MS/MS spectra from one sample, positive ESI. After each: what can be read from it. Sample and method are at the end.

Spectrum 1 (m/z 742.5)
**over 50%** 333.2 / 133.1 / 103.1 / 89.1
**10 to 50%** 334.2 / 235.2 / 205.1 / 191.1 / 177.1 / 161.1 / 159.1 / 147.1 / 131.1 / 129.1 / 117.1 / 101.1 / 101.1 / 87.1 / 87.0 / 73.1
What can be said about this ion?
Best ion formula, uncertain: C41H77NO8P+. This spectrum alone may not be enough to confirm it. The spectrum may be mixed. Observed at 3.8 min. Collision energy 20.

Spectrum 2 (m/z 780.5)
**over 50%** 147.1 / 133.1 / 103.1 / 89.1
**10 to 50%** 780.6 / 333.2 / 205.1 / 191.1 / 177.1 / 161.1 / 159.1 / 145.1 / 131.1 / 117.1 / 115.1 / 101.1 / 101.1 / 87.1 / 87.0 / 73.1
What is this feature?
The ion is C42H80NNaO8P+. Another ion of the same compound would help confirm this. The spectrum may be mixed. Observed at 3.8 min. Collision energy 20.

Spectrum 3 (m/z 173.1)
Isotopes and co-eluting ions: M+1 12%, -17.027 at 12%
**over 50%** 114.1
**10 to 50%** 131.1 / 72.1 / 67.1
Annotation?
Best ion formula, uncertain: C13H17+. This spectrum alone may not be enough to confirm it. Observed at 3.9 min. Collision energy 20.

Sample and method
Source: Homo sapiens
Instrument: Bruker Impact II QqTOF
Clinical group: compensated NAFLD-related cirrhosis
Method: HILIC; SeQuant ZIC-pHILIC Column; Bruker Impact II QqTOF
Material: serum
Sample metadata: chromatography: HILIC; SeQuant ZIC-pHILIC Column
Study: Cirrhosis-related metabolomics study
